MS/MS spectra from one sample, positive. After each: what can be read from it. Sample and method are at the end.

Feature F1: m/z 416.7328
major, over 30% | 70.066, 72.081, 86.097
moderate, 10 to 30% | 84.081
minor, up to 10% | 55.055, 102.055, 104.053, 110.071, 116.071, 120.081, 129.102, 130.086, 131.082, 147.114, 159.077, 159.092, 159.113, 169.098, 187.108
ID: Fragments with one fitting formula: 120.081 C8H10N+, 116.071 C5H10NO2+, 86.097 C5H12N+, 84.081 C5H10N+, 72.081 C4H10N+, 70.066 C4H8N+, 55.055 C4H7+. Possible markers: 86.097 (leucine or isoleucine immonium), 70.066 (proline immonium). No formula scored well. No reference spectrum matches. It comes off at 2.3 min.

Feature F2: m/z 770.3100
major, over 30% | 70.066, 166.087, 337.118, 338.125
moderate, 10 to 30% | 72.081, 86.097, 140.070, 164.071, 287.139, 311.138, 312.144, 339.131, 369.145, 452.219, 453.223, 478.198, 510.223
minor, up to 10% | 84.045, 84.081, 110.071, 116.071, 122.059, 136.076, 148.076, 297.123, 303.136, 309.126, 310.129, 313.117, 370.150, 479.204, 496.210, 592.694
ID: Fragments with one fitting formula: 116.071 C5H10NO2+, 86.097 C5H12N+, 72.081 C4H10N+, 70.066 C4H8N+. Possible markers: 86.097 (leucine or isoleucine immonium), 70.066 (proline immonium). No formula scored well. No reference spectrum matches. It comes off at 2.5 min.

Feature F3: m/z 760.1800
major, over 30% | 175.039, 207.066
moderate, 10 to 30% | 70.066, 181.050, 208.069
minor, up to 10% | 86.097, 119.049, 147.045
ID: Fragments with one fitting formula: 86.097 C5H12N+, 70.066 C4H8N+. No formula scored well. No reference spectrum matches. It comes off at 2.1 min.

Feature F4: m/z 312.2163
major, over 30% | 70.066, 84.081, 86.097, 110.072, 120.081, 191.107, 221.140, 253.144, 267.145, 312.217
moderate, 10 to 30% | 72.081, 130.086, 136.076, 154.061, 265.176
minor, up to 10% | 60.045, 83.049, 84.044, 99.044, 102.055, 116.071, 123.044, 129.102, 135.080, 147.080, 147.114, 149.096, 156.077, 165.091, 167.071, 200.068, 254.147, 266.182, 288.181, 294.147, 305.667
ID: Precursor loses C3H9N to 253.144. Ranked ion formulas (unconfirmed): C17H30NO4+ 0.72. Assuming C17H30NO4+: peaks explained: 253.144 C14H21O4+, 167.071 C9H11O3+, 165.091 C10H13O2+, 149.096 C10H13O+, 147.080 C10H11O+, 136.076 C8H10NO+, 135.080 C9H11O+, 130.086 C6H12NO2+, 123.044 C7H7O2+, 120.081 C8H10N+, 116.071 C5H10NO2+, 102.055 C4H8NO2+, 99.044 C5H7O2+, 86.097 C5H12N+, 84.081 C5H10N+, 84.044 C4H6NO+, 83.049 C5H7O+, 72.081 C4H10N+, 70.066 C4H8N+, 60.045 C2H6NO+. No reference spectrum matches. It comes off at 1.7 min.

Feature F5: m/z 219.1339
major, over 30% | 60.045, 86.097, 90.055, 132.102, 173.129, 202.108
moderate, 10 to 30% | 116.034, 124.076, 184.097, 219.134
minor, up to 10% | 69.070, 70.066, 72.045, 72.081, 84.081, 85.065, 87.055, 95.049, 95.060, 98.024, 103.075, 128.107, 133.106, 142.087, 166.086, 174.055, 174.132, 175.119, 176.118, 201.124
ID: Tentatively Serylleucine, CC(C)CC(NC(=O)C(N)CO)C(=O)O or a related isomer (C9H18N2O4, [M+H]+). Estimated probability 0.64. It comes off at 0.5 min.
Candidates for C9H18N2O4 [M+H]+, with the chance of each: Serylleucine, CC(C)CC(NC(=O)C(N)CO)C(=O)O 0.20; Ser-Ile, CCC(C)C(NC(=O)C(N)CO)C(=O)O 0.19; not listed 0.61
Peak formulas, by exact mass: 219.134 C9H19N2O4+ (precursor); 202.108 C9H16NO4+ loss of NH3; 201.124 C9H17N2O3+ loss of H2O; 184.097 C9H14NO3+ loss of H2O + NH3; 173.129 C8H17N2O2+ loss of CH2O2; 166.086 C9H12NO2+ loss of 2 H2O + NH3; 142.087 C7H12NO2+ loss of C2H7NO2; 132.102 C6H14NO2+ loss of C3H5NO2; 128.107 C7H14NO+ loss of C2H5NO3; 124.076 C7H10NO+ loss of C2H9NO3; 116.034 C4H6NO3+ loss of C5H13NO; 103.075 C5H11O2+ loss of C4H8N2O2; 98.024 C4H4NO2+ loss of C5H15NO2; 95.060 C5H7N2+ loss of C4H12O4; 95.049 C6H7O+ loss of C3H12N2O3; 90.055 C3H8NO2+ loss of C6H11NO2; 87.055 C3H7N2O+ loss of C6H12O3; 86.097 C5H12N+ loss of C4H7NO4; 85.065 C5H9O+ loss of C4H10N2O3; 84.081 C5H10N+ loss of C4H9NO4; 72.081 C4H10N+ loss of C5H9NO4; 72.045 C3H6NO+ loss of C6H13NO3; 70.066 C4H8N+ loss of C5H11NO4; 69.070 C5H9+ loss of C4H10N2O4; 60.045 C2H6NO+ loss of C7H13NO3

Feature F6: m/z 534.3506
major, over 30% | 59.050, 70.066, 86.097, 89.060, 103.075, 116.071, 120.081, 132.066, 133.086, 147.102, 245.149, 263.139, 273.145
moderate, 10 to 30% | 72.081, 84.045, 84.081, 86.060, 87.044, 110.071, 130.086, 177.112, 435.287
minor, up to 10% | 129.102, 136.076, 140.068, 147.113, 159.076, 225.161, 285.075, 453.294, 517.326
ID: Fragments with one fitting formula: 132.066 C5H10NO3+, 120.081 C8H10N+, 116.071 C5H10NO2+, 89.060 C4H9O2+, 87.044 C4H7O2+, 86.097 C5H12N+, 86.060 C4H8NO+, 84.081 C5H10N+, 84.045 C4H6NO+, 72.081 C4H10N+, 70.066 C4H8N+, 59.050 C3H7O+. Possible markers: 120.081 (phenylalanine immonium), 89.060 (polyethylene glycol unit), 86.097 (leucine or isoleucine immonium). Ranked ion formulas (unconfirmed): C29H48N3O6+ 0.22. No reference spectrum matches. It comes off at 2.6 min.

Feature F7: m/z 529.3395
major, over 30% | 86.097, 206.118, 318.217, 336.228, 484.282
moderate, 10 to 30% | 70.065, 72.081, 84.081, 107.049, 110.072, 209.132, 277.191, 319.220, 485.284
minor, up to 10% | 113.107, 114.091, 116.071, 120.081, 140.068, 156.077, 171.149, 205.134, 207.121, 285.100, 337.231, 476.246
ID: Precursor loses C2H7N to 484.282. Fragments with one fitting formula: 120.081 C8H10N+, 116.071 C5H10NO2+, 113.107 C6H13N2+, 86.097 C5H12N+, 84.081 C5H10N+, 72.081 C4H10N+, 70.065 C4H8N+. Possible markers: 86.097 (leucine or isoleucine immonium), 70.065 (proline immonium). No formula scored well. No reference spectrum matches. It comes off at 2.8 min.

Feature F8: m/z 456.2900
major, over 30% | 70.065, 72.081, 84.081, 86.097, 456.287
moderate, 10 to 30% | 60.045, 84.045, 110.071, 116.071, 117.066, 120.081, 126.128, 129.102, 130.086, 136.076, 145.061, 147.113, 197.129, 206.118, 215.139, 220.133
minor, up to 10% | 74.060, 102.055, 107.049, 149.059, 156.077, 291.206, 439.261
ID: Fragments with one fitting formula: 126.128 C8H16N+, 120.081 C8H10N+, 116.071 C5H10NO2+, 102.055 C4H8NO2+, 86.097 C5H12N+, 84.081 C5H10N+, 84.045 C4H6NO+, 72.081 C4H10N+, 70.065 C4H8N+, 60.045 C2H6NO+. Possible markers: 120.081 (phenylalanine immonium), 86.097 (leucine or isoleucine immonium), 84.081 (lysine or pipecolate immonium). Ranked ion formulas (unconfirmed): C23H42N3O4S+ 0.34. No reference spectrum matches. It comes off at 2.4 min.

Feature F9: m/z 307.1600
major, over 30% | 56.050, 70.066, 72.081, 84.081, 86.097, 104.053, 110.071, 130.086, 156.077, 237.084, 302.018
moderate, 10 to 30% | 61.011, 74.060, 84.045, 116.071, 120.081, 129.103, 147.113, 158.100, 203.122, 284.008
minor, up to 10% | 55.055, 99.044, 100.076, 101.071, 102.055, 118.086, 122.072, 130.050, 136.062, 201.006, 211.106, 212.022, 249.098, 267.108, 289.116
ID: Fragments with one fitting formula: 130.050 C5H8NO3+, 120.081 C8H10N+, 118.086 C5H12NO2+, 116.071 C5H10NO2+, 102.055 C4H8NO2+, 101.071 C4H9N2O+, 86.097 C5H12N+, 84.081 C5H10N+, 84.045 C4H6NO+, 74.060 C3H8NO+, 72.081 C4H10N+, 70.066 C4H8N+, 56.050 C3H6N+, 55.055 C4H7+. Possible markers: 120.081 (phenylalanine immonium), 86.097 (leucine or isoleucine immonium), 84.081 (lysine or pipecolate immonium). No formula scored well. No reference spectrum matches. It comes off at 0.6 min.

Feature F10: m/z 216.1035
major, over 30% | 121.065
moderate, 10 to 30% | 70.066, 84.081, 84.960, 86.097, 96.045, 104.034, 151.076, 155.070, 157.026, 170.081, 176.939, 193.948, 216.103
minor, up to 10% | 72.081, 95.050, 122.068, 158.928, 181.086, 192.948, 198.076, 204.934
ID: Composition C13H14NO2+; not identified further. This scan alone may not settle the call. Estimated probability 0.95. It comes off at 0.7 min.
Peak formulas, by exact mass: 216.103 C13H14NO2+ (precursor); 151.076 C9H11O2+ loss of C4H3N; 121.065 C8H9O+ loss of C5H5NO; 96.045 C5H6NO+ loss of C8H8O; 95.050 C6H7O+ loss of C7H7NO; 84.081 C5H10N+ loss of C8H4O2; 70.066 C4H8N+ loss of C9H6O2

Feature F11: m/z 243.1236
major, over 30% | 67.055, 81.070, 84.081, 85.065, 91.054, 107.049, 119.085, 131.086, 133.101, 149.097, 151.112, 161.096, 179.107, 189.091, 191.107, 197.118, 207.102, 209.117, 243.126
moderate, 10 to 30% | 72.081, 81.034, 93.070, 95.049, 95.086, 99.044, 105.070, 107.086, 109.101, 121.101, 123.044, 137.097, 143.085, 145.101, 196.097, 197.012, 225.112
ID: Precursor loses 2 H2O to 207.102, CH2O2 to 197.118, CH2O2 + H2O to 179.107, C6H10O5 to 81.070. Fragments with one fitting formula: 133.101 C10H13+, 121.101 C9H13+, 119.085 C9H11+, 109.101 C8H13+, 107.086 C8H11+, 105.070 C8H9+, 95.086 C7H11+, 93.070 C7H9+, 91.054 C7H7+, 84.081 C5H10N+, 81.070 C6H9+, 72.081 C4H10N+, 67.055 C5H7+. Possible markers: 91.054 (benzyl or tropylium), 84.081 (lysine or pipecolate immonium). Ranked ion formulas (unconfirmed): C13H15N4O+ 0.34. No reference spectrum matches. It comes off at 2.1 min.

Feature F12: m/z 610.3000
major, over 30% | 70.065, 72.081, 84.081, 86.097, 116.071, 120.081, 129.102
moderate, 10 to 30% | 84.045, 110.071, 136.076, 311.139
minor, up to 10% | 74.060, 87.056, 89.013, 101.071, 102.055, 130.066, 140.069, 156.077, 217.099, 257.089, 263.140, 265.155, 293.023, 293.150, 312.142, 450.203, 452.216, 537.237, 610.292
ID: Fragments with one fitting formula: 130.066 C9H8N+, 120.081 C8H10N+, 116.071 C5H10NO2+, 102.055 C4H8NO2+, 101.071 C4H9N2O+, 87.056 C3H7N2O+, 86.097 C5H12N+, 84.081 C5H10N+, 84.045 C4H6NO+, 74.060 C3H8NO+, 72.081 C4H10N+, 70.065 C4H8N+. Possible markers: 120.081 (phenylalanine immonium), 86.097 (leucine or isoleucine immonium), 84.081 (lysine or pipecolate immonium). No formula scored well. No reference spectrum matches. It comes off at 2.4 min.

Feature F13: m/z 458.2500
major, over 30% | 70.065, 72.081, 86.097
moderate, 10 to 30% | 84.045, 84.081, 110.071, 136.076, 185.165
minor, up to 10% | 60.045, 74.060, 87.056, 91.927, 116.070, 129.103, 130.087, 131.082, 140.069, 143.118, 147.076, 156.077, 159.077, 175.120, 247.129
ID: Fragments with one fitting formula: 116.070 C5H10NO2+, 86.097 C5H12N+, 84.081 C5H10N+, 84.045 C4H6NO+, 72.081 C4H10N+, 70.065 C4H8N+, 60.045 C2H6NO+. Possible markers: 86.097 (leucine or isoleucine immonium), 84.081 (lysine or pipecolate immonium), 70.065 (proline immonium). Ranked ion formulas (unconfirmed): C21H36N3O8+ 0.12. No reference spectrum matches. It comes off at 1.6 min.

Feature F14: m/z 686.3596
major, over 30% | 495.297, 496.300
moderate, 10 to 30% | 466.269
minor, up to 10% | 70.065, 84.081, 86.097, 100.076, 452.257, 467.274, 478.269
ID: Fragments with one fitting formula: 86.097 C5H12N+, 84.081 C5H10N+, 70.065 C4H8N+. No formula scored well. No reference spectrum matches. It comes off at 2.0 min.

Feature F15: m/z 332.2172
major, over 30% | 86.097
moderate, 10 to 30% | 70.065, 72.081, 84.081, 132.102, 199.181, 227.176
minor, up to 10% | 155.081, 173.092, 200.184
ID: Tentatively Leu-Ile-Ser, CCC(C)C(NC(=O)C(N)CC(C)C)C(=O)NC(CO)C(=O)O or a related isomer (C15H29N3O5, [M+H]+). Estimated probability 0.51. It comes off at 1.0 min.
Candidates for C15H29N3O5 [M+H]+, with the chance of each: Leu-Leu-Ser, CC(C)CC(N)C(=O)NC(CC(C)C)C(=O)NC(CO)C(=O)O 0.15; Ile-Leu-Ser, CCC(C)C(N)C(=O)NC(CC(C)C)C(=O)NC(CO)C(=O)O 0.07; Leu-Ile-Ser, CCC(C)C(NC(=O)C(N)CC(C)C)C(=O)NC(CO)C(=O)O 0.06; not listed 0.72
Peak formulas, by exact mass: 227.176 C12H23N2O2+ loss of C3H7NO3; 199.181 C11H23N2O+ loss of C4H7NO4; 173.092 C7H13N2O3+ loss of C8H17NO2; 155.081 C7H11N2O2+ loss of C8H19NO3; 132.102 C6H14NO2+; 86.097 C5H12N+; 84.081 C5H10N+; 72.081 C4H10N+; 70.065 C4H8N+

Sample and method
Source: Mus musculus
Mass spectrometer: Q Exactive
Study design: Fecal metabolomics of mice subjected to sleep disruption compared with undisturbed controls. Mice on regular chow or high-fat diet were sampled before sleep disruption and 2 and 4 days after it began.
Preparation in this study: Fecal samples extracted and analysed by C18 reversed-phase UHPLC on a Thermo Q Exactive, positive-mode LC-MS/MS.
Method: C18 RP UHPLC, Q Exactive, positive mode
Latitude and longitude as deposited: 42.06 N, 87.67 W
Material: feces
Treatment: sleep disruption
Strain: C57BL/6N
Medium: regular chow diet
Time: day 2 of sleep disruption
Title: ONR MouseStudy
